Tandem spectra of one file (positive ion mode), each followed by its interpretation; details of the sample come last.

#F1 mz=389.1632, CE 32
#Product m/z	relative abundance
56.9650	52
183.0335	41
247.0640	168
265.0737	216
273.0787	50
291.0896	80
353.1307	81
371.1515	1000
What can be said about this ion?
Reads as metal adduct ion. The spectrum may be mixed. It comes off at 10.3 min.

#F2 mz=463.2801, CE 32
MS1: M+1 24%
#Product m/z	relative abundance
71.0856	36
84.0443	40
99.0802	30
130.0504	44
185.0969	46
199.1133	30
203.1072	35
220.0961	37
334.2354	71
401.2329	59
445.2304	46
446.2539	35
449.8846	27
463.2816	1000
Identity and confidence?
Ion formula probably C25H39N2O6+. This ion alone may not settle the call. It comes off at 10.3 min.
Annotated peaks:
m/z 463.2816 precursor
m/z 446.2539 C25H36NO6+ (loss of NH3)
m/z 401.2329 C24H33O5+ (loss of CH6N2O)
m/z 220.0961 C12H14NO3+
m/z 203.1072 C13H15O2+
m/z 185.0969 C13H13O+
m/z 130.0504 C5H8NO3+
m/z 99.0802 C6H11O+
m/z 84.0443 C4H6NO+
m/z 71.0856 C5H11+

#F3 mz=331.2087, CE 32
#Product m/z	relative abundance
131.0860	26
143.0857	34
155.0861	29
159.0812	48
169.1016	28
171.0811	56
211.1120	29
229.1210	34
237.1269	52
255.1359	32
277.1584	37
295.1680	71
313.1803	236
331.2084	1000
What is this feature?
Probably not a sample metabolite as such: calcium adduct ion, CaC15H35N2OS+. The spectrum may be mixed. It comes off at 10.3 min.

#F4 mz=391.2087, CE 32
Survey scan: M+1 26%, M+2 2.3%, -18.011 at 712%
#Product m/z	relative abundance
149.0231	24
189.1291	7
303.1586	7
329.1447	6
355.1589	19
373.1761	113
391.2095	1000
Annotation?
Ion C20H32NaO6+, likely [M+Na]+ of C20H32O6; structure open. It comes off at 10.3 min.

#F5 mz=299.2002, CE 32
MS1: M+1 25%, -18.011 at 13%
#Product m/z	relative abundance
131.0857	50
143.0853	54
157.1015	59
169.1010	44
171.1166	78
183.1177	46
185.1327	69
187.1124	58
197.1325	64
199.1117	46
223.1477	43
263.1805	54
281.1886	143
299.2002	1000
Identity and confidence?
Ion formula C20H27O2+; adduct and structure open. It comes off at 10.3 min.
Annotated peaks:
m/z 299.2002 precursor
m/z 263.1805 C20H23+ (loss of 2 H2O)
m/z 223.1477 C17H19+ (loss of C3H8O2)
m/z 199.1117 C14H15O+ (loss of C6H12O)
m/z 197.1325 C15H17+ (loss of C5H10O2)
m/z 187.1124 C13H15O+ (loss of C7H12O)
m/z 185.1327 C14H17+ (loss of C6H10O2)
m/z 183.1177 C14H15+ (loss of C6H12O2)
m/z 171.1166 C13H15+ (loss of C7H12O2)
m/z 169.1010 C13H13+ (loss of C7H14O2)
m/z 157.1015 C12H13+ (loss of C8H14O2)
m/z 143.0853 C11H11+ (loss of C9H16O2)
m/z 131.0857 C10H11+ (loss of C10H16O2)

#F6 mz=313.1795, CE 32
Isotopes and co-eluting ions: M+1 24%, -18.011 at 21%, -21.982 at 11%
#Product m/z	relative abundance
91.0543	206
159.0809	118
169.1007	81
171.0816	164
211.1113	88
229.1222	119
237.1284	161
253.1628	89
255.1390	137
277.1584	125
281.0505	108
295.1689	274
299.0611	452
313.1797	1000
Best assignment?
Neutral losses: H2O to 295.1689, 2 H2O to 277.1584. By mass alone: 169.1007 C13H13+, 91.0543 C7H7+. Possible markers: 91.0543 (benzyl or tropylium). It comes off at 10.3 min.

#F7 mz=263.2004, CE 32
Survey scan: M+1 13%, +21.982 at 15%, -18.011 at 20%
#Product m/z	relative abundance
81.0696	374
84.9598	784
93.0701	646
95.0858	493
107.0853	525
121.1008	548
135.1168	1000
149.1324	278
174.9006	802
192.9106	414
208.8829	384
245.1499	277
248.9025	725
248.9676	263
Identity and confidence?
By mass alone: 149.1324 C11H17+, 135.1168 C10H15+, 121.1008 C9H13+, 107.0853 C8H11+, 95.0858 C7H11+, 93.0701 C7H9+, 81.0696 C6H9+. It comes off at 10.3 min.

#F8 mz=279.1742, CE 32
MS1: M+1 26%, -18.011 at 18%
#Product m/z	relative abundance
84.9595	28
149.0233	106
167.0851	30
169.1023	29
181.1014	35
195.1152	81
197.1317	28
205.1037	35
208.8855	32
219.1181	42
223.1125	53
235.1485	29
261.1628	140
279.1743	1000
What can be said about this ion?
Ion formula C20H23O+; adduct and structure open. It comes off at 10.3 min.

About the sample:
Instrument: Thermo Q Exactive HF-X Orbitrap
Preparation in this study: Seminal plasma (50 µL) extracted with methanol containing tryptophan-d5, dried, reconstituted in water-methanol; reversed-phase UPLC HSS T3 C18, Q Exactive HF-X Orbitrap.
Sample: run type: pooled QC; chromatography: Reversed phase; Acquity UPLC HSS T3 C18 (100 x 2.1mm, 1.8um); material: Seminal plasma
Dataset: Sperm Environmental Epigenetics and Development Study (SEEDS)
